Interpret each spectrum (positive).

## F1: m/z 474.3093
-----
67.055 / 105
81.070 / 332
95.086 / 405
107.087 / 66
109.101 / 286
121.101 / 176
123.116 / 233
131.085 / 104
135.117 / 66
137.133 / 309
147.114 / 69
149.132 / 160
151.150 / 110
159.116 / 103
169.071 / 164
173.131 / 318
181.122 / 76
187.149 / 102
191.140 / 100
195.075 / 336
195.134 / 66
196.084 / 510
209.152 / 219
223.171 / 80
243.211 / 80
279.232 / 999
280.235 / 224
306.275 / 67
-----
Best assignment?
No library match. No formula scored well. Fragments with one fitting formula: 137.133 C10H17+, 95.086 C7H11+, 81.070 C6H9+. Elutes at 6.5 min.

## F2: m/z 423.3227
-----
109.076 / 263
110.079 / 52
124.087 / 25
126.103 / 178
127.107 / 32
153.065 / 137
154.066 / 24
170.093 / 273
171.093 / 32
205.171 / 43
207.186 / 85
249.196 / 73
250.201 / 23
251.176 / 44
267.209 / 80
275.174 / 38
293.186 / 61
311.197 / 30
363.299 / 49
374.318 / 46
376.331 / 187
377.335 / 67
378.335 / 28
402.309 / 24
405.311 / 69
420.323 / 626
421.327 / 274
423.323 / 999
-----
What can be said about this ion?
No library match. No formula scored well. Losses from the precursor: H2O to 405.311. Fragments with one fitting formula: 109.076 C6H9N2+. Elutes at 6.7 min.

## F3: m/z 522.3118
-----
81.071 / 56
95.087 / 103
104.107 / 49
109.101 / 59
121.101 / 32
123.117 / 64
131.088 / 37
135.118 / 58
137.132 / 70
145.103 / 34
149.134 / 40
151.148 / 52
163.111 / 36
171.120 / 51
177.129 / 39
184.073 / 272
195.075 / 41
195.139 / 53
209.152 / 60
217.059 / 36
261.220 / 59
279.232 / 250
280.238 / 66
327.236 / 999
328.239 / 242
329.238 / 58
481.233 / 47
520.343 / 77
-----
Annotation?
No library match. Ranked ion formulas (unconfirmed): C25H50NO6P2+ (score 0.21, explains 84%). Fragments with one fitting formula: 137.132 C10H17+, 123.117 C9H15+, 109.101 C8H13+. Elutes at 6.8 min.

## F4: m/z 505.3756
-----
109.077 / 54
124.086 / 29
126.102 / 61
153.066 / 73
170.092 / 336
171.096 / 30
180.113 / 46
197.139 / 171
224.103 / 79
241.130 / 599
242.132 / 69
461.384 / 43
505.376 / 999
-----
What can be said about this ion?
[M+H]+ of C28H48N4O4; a weak lead is CCCCCCCCC=CCCCCCCCC(=O)NCCC(=O)NC(Cc1cncn1C)C(=O)O or something close to it. Estimated probability 0.69. Elutes at 6.9 min.
Possible structures for C28H48N4O4 [M+H]+ (probability): CCCCCCCCC=CCCCCCCCC(=O)NCCC(=O)NC(Cc1cncn1C)C(=O)O 0.69; none of these 0.31

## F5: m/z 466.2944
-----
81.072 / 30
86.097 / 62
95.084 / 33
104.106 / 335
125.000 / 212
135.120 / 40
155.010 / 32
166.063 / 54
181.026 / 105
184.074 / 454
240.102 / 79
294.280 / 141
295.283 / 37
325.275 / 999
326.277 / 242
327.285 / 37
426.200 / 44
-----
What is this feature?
Composition C22H45NO7P+; not identified further. Class: Glycerophospholipids. Estimated probability 1.00. Elutes at 6.9 min.

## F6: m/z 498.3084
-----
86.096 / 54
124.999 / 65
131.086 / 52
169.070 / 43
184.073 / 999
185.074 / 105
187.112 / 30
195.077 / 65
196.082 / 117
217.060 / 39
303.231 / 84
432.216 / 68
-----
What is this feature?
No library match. No formula scored well. Fragments with one fitting formula: 131.086 C10H11+, 86.096 C5H12N+. Elutes at 6.9 min.

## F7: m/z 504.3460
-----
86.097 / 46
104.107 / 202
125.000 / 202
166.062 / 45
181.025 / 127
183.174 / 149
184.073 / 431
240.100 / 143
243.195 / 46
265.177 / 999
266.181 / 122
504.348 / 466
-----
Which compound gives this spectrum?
Composition C26H51NO6P+; not identified further. Class: Glycerophospholipids. Estimated probability 0.96. Elutes at 7.0 min.

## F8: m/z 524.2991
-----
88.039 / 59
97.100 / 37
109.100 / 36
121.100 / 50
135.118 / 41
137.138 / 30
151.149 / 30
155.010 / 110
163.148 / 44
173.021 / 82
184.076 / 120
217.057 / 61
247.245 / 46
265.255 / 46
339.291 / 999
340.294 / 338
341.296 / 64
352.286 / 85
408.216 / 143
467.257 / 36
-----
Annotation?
Tentatively the lipid LPS 18:1 (C24H46NO9P, [M+H]+). Estimated probability 0.65. Elutes at 7.0 min.

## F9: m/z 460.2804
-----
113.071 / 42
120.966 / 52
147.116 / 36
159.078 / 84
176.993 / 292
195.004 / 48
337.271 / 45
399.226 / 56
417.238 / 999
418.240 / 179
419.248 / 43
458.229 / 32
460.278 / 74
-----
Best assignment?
Tentatively the lipid LPE O-16:1 (C21H44NO6P, [M+Na]+). Estimated probability 0.53. Elutes at 7.1 min.

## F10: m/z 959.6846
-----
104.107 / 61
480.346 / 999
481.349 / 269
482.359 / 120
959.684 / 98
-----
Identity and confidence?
Best ion formula, uncertain: C48H101N2O12P2+. Estimated probability 0.63. Elutes at 7.2 min.

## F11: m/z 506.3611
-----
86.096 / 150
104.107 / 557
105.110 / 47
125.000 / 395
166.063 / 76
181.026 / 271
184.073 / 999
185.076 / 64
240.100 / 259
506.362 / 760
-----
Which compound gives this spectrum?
Tentatively the lipid LPC O-18:2 (C26H52NO6P, [M+H]+). Estimated probability 0.51. Elutes at 7.4 min.

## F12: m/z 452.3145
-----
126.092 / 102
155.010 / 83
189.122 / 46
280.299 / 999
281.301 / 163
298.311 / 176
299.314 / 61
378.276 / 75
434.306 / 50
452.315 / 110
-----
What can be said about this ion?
Tentatively the lipid LPE O-17:1 (C22H46NO6P, [M+H]+). Estimated probability 0.63. Elutes at 7.4 min.

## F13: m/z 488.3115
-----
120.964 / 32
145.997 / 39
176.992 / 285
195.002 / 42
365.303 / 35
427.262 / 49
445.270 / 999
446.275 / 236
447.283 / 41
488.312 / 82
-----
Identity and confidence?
Probably LPE O-18:1, C23H48NO6P, as [M+Na]+. Estimated probability 0.72. Elutes at 7.8 min.

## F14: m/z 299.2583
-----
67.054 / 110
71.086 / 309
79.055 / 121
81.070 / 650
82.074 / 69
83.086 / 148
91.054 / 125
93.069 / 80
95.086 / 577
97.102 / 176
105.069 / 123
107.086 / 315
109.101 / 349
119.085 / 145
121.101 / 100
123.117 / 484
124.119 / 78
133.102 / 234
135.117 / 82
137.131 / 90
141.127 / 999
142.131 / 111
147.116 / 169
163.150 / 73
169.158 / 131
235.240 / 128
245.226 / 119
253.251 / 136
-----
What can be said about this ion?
Tentatively 10-Oxooctadecanoic acid, CCCCCCCCC(=O)CCCCCCCCC(=O)O (C18H34O3, [M+H]+). Estimated probability 0.65. Elutes at 7.8 min.
Possible structures for C18H34O3 [M+H]+ (probability): 10-Oxooctadecanoic acid, CCCCCCCCC(=O)CCCCCCCCC(=O)O 0.65; none of these 0.35

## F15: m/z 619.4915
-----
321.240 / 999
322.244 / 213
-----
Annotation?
Best ion formula, uncertain: C36H68NaO6+. Estimated probability 0.82. Elutes at 7.8 min.

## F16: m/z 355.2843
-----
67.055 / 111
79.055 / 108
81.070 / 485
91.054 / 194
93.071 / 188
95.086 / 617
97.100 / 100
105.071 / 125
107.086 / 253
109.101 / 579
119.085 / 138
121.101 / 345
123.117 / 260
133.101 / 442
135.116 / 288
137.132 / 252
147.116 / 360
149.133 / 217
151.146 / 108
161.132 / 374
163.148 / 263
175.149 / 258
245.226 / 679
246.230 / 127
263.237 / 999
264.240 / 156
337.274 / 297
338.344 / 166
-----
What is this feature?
Ion C21H39O4+, likely [M+H]+ of C21H38O4; structure open. Estimated probability 0.95. Elutes at 8.1 min.

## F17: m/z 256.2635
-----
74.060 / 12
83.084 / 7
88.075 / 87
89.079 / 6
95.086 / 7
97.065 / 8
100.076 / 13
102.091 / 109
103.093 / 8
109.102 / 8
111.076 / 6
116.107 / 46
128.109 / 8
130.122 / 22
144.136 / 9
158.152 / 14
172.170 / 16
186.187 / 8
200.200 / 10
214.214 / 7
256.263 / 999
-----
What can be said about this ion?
Likely Palmitamide, CCCCCCCCCCCCCCCC(N)=O or a close isomer (C16H33NO, [M+H]+). Estimated probability 0.75. Elutes at 8.3 min.
Possible structures for C16H33NO [M+H]+ (probability): Palmitamide, CCCCCCCCCCCCCCCC(N)=O 0.75; none of these 0.25

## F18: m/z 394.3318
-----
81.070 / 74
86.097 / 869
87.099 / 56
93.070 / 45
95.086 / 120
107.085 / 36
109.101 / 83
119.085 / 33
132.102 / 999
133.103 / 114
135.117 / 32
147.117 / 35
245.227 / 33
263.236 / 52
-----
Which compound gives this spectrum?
Tentatively the lipid FA 18:2 amide of leucine (C24H43NO3, [M+H]+). Estimated probability 0.64. Elutes at 8.5 min.

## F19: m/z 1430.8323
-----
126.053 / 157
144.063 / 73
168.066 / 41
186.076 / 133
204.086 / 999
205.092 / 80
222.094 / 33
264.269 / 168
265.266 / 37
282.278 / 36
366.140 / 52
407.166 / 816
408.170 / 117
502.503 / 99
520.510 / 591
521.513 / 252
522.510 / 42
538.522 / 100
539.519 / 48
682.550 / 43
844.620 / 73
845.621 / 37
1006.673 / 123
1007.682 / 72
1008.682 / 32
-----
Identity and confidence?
[M+H]+ of C68H123N3O28; a weak lead is i-Forssman d18:1/16:0, CCCCCCCCCCCCCC=CC(O)C(COC1OC(CO)C(OC2OC(CO)C(O)C(OC3OC(CO)C(O)C(OC4OC(CO)C(O)C(OC5OC(CO)C(O)C(O)C5NC(C)=O)C4NC(C)=O)C3O)C2O)C(O)C1O)NC(=O)CCCCCCCCCCCCCCC or something close to it. Estimated probability 0.53. Elutes at 9.3 min.
Possible structures for C68H123N3O28 [M+H]+ (probability): Forssman d18:1/16:0, CCCCCCCCCCCCCC=CC(O)C(COC1OC(CO)C(OC2OC(CO)C(OC3OC(CO)C(O)C(OC4OC(CO)C(O)C(OC5OC(CO)C(O)C(O)C5NC(C)=O)C4NC(C)=O)C3O)C(O)C2O)C(O)C1O)NC(=O)CCCCCCCCCCCCCCC 0.19; i-Forssman d18:1/16:0, CCCCCCCCCCCCCC=CC(O)C(COC1OC(CO)C(OC2OC(CO)C(O)C(OC3OC(CO)C(O)C(OC4OC(CO)C(O)C(OC5OC(CO)C(O)C(O)C5NC(C)=O)C4NC(C)=O)C3O)C2O)C(O)C1O)NC(=O)CCCCCCCCCCCCCCC 0.17; CCCCCCCCCCCCCC=CC(O)C(COC1OC(CO)C(OC2OC(CO)C(OC3OC(CO)C(O)C(OC4OC(COC5OC(CO)C(O)C(O)C5NC(C)=O)C(O)C(O)C4NC(C)=O)C3O)C(O)C2O)C(O)C1O)NC(=O)CCCCCCCCCCCCCCC 0.04; none of these 0.60

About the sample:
Source given for the study: food metagenome
Mass spectrometer: maXis
Material: turkey
Method: C18 reversed-phase UHPLC, maXis Impact, positive mode
Extract: ethanol
Study: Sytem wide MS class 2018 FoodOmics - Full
